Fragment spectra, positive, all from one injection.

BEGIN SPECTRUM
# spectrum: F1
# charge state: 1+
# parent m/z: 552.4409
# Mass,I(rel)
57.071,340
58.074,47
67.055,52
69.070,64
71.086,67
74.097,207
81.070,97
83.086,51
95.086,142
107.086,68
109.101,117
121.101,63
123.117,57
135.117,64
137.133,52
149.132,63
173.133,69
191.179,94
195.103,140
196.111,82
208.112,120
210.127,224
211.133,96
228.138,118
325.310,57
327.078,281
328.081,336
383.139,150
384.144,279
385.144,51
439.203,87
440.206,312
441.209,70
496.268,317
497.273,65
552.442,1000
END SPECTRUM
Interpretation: Low-mass fragments fit 137.133 C10H17+, 109.101 C8H13+, 107.086 C8H11+, 95.086 C7H11+, 83.086 C6H11+, 81.070 C6H9+, 74.097 C4H12N+, 71.086 C5H11+, 67.055 C5H7+. It comes off at 13.0 min.

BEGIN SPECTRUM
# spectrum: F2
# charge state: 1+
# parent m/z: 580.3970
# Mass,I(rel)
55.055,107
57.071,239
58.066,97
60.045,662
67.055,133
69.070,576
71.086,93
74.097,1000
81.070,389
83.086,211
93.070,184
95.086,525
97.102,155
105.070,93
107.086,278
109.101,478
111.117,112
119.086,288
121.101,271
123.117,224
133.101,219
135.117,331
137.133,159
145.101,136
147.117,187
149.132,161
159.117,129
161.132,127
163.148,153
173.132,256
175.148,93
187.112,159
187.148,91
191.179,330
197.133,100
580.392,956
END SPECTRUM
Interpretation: Low-mass fragments fit 163.148 C12H19+, 137.133 C10H17+, 119.086 C9H11+, 111.117 C8H15+, 109.101 C8H13+, 107.086 C8H11+, 105.070 C8H9+, 97.102 C7H13+, 95.086 C7H11+, 93.070 C7H9+, 81.070 C6H9+. It comes off at 13.0 min.

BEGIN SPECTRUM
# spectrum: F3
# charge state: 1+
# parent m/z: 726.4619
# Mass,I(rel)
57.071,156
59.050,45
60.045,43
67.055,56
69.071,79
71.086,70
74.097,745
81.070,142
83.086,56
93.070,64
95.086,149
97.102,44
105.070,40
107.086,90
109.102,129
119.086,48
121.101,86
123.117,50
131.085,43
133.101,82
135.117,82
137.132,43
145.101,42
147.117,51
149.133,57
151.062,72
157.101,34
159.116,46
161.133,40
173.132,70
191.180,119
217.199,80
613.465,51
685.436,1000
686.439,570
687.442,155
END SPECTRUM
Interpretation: Low-mass fragments fit 151.062 C6H7N4O+, 109.102 C8H13+, 107.086 C8H11+, 95.086 C7H11+, 93.070 C7H9+, 83.086 C6H11+, 81.070 C6H9+, 71.086 C5H11+. It comes off at 13.0 min.

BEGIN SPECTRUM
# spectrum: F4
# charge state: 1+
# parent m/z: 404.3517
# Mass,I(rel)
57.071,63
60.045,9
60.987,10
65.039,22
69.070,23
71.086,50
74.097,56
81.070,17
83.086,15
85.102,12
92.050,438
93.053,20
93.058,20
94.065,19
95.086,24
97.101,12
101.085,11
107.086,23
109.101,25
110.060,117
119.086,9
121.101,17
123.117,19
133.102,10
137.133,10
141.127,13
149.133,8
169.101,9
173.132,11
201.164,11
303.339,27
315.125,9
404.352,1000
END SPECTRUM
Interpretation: Tentatively pyridin-3-ylmethyl icosanoate, CCCCCCCCCCCCCCCCCCCC(=O)OCc1cccnc1 or a related isomer (C26H45NO2, [M+H]+). It comes off at 13.0 min.
Peak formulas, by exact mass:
- 57.071 C4H9+
- 65.039 C5H5+
- 69.070 C5H9+
- 71.086 C5H11+
- 74.097 C4H12N+
- 92.050 C6H6N+
- 94.065 C6H8N+
- 95.086 C7H11+
- 107.086 C8H11+
- 109.101 C8H13+
- 110.060 C6H8NO+
- 404.352 C26H46NO2+ (precursor)
Possible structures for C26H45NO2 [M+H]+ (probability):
- 28% pyridin-3-ylmethyl icosanoate, CCCCCCCCCCCCCCCCCCCC(=O)OCc1cccnc1
- 72% other

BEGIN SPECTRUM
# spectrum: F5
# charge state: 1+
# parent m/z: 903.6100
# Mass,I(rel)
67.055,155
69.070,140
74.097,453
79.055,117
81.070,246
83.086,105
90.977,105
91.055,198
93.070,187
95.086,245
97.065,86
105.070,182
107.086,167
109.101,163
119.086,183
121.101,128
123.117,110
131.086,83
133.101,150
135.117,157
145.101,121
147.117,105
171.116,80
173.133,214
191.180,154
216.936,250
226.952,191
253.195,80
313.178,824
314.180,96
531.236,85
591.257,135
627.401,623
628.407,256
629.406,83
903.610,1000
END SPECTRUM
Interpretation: Low-mass fragments fit 119.086 C9H11+, 109.101 C8H13+, 107.086 C8H11+, 105.070 C8H9+, 97.065 C6H9O+, 95.086 C7H11+, 93.070 C7H9+, 91.055 C7H7+, 83.086 C6H11+, 81.070 C6H9+, 79.055 C6H7+, 69.070 C5H9+. It comes off at 13.1 min.

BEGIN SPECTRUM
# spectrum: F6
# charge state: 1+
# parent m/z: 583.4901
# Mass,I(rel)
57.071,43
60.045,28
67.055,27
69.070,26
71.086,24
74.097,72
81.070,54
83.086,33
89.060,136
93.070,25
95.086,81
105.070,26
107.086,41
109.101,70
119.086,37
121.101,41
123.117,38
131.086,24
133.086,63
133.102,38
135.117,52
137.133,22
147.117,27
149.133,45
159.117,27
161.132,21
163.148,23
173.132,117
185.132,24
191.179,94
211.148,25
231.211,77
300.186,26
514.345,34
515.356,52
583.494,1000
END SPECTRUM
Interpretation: Low-mass fragments fit 163.148 C12H19+, 137.133 C10H17+, 119.086 C9H11+, 109.101 C8H13+, 107.086 C8H11+, 105.070 C8H9+, 95.086 C7H11+, 93.070 C7H9+, 89.060 C4H9O2+, 83.086 C6H11+, 69.070 C5H9+, 67.055 C5H7+. It comes off at 13.1 min.

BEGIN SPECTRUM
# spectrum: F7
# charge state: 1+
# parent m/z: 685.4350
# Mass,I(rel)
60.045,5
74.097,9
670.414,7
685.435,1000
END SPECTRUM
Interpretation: The ion is C42H63NaO4P+. This ion alone may not settle the call. It comes off at 13.1 min.

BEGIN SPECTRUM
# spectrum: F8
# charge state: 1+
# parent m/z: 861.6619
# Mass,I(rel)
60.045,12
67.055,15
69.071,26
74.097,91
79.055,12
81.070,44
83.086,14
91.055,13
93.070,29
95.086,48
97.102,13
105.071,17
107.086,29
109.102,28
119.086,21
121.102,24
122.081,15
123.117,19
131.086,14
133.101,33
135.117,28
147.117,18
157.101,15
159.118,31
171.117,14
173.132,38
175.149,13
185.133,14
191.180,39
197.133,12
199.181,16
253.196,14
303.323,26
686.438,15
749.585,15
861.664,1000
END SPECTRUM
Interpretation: Low-mass fragments fit 122.081 C4H12NO3+, 119.086 C9H11+, 107.086 C8H11+, 97.102 C7H13+, 95.086 C7H11+, 93.070 C7H9+, 81.070 C6H9+, 79.055 C6H7+. It comes off at 13.1 min.

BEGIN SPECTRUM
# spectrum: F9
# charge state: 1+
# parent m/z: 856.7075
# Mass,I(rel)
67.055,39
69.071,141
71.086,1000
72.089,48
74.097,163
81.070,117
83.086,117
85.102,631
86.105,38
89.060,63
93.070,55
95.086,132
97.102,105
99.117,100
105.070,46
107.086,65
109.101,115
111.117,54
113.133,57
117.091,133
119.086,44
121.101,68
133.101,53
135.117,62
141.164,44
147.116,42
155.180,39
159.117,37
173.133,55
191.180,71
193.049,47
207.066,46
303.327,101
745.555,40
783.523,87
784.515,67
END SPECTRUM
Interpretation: Low-mass fragments fit 117.091 C6H13O2+, 113.133 C8H17+, 111.117 C8H15+, 109.101 C8H13+, 107.086 C8H11+, 97.102 C7H13+, 95.086 C7H11+, 93.070 C7H9+, 89.060 C4H9O2+, 85.102 C6H13+, 74.097 C4H12N+. It comes off at 13.1 min.

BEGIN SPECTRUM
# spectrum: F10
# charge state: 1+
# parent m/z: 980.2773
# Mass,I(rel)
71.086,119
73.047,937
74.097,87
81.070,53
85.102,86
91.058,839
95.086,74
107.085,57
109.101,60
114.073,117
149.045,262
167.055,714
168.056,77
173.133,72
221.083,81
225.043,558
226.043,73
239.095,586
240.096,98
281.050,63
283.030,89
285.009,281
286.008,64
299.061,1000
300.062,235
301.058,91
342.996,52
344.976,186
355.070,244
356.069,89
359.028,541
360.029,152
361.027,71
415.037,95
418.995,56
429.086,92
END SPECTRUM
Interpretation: Likely siloxane background ion. It comes off at 13.1 min.

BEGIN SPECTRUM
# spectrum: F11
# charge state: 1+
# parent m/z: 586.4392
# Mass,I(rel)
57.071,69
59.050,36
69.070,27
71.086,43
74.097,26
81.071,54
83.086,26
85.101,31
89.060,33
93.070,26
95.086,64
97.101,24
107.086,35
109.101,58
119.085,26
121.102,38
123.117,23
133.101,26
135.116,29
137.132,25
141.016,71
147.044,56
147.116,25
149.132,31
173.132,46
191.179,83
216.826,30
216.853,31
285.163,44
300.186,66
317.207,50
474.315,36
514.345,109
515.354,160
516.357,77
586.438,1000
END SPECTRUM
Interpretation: Low-mass fragments fit 137.132 C10H17+, 119.085 C9H11+, 109.101 C8H13+, 107.086 C8H11+, 97.101 C7H13+, 95.086 C7H11+, 93.070 C7H9+, 85.101 C6H13+, 83.086 C6H11+, 74.097 C4H12N+, 71.086 C5H11+, 69.070 C5H9+. It comes off at 13.1 min.

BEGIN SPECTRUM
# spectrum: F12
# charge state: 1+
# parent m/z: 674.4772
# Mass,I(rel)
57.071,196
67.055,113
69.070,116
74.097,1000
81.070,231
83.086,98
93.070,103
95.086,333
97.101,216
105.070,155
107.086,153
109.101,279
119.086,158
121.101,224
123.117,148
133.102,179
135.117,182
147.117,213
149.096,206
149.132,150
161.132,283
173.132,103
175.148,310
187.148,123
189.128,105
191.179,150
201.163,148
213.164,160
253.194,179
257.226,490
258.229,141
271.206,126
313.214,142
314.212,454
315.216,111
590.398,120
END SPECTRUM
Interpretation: Low-mass fragments fit 149.096 C10H13O+, 119.086 C9H11+, 109.101 C8H13+, 107.086 C8H11+, 105.070 C8H9+, 97.101 C7H13+, 95.086 C7H11+, 93.070 C7H9+, 69.070 C5H9+. It comes off at 13.1 min.

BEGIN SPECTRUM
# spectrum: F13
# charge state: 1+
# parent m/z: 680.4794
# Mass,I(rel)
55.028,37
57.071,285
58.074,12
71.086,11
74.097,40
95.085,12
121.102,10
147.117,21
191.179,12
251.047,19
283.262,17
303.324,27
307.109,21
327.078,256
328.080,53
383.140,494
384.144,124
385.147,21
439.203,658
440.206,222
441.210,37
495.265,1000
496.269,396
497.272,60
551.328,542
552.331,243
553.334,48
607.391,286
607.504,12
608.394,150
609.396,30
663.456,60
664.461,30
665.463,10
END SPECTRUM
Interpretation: [M+NH4]+ of C42H63O4P, probably Tris(2,4-di-tert-butylphenyl)phosphate, CC(C)(C)c1ccc(OP(=O)(Oc2ccc(C(C)(C)C)cc2C(C)(C)C)Oc2ccc(C(C)(C)C)cc2C(C)(C)C)c(C(C)(C)C)c1. Likely class: Organic phosphoric acids and derivatives. It comes off at 13.1 min.
Peak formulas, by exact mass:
- 57.071 C4H9+
- 327.078 C18H16O4P+
- 383.140 C22H24O4P+
- 439.203 C26H32O4P+
- 495.265 C30H40O4P+ (loss of C12H27N)
- 551.328 C34H48O4P+ (loss of C8H19N)
- 607.391 C38H56O4P+ (loss of C4H11N)
- 663.456 C42H64O4P+ (loss of NH3)
Possible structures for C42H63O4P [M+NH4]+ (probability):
- 84% Tris(2,4-di-tert-butylphenyl)phosphate, CC(C)(C)c1ccc(OP(=O)(Oc2ccc(C(C)(C)C)cc2C(C)(C)C)Oc2ccc(C(C)(C)C)cc2C(C)(C)C)c(C(C)(C)C)c1
- 16% other

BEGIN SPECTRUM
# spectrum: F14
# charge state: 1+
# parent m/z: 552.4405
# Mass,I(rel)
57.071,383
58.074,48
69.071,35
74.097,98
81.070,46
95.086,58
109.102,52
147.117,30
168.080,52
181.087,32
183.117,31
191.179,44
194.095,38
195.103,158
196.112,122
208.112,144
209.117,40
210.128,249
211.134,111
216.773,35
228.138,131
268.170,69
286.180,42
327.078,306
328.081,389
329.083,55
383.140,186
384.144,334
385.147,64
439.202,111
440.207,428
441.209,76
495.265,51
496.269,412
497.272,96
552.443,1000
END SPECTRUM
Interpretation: Low-mass fragments fit 109.102 C8H13+, 95.086 C7H11+, 74.097 C4H12N+. It comes off at 13.1 min.

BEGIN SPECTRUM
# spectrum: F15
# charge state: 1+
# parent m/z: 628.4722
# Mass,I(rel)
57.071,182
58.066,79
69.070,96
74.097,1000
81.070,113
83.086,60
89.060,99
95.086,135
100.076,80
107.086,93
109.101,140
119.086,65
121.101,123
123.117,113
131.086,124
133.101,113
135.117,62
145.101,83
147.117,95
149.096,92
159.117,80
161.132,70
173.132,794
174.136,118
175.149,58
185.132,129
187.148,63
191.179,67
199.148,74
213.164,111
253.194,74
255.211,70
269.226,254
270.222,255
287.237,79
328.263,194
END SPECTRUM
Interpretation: Tentative composition C42H62NO3+. This ion alone may not settle the call. It comes off at 13.1 min.
Peak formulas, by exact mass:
- 57.071 C4H9+
- 58.066 C3H8N+
- 69.070 C5H9+
- 74.097 C4H12N+
- 81.070 C6H9+
- 83.086 C6H11+
- 95.086 C7H11+
- 100.076 C5H10NO+
- 107.086 C8H11+
- 109.101 C8H13+
- 119.086 C9H11+
- 149.096 C10H13O+
- 175.149 C13H19+
- 187.148 C14H19+
- 191.179 C14H23+
- 199.148 C15H19+
- 213.164 C16H21+
- 255.211 C19H27+
- 269.226 C20H29+
- 270.222 C19H28N+
- 287.237 C20H31O+
- 328.263 C22H34NO+

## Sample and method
Source given for the study: environmental samples
Acquired on: Q Exactive HF
Preparation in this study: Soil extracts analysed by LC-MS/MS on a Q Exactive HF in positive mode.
Setting: forest
Material: forest soil
Method: positive mode LC-MS/MS, Q Exactive HF
Title: Tuebingen Forest Soil Meta-Metabolome
Tags: Soil, Meta-Metabolome
Accession: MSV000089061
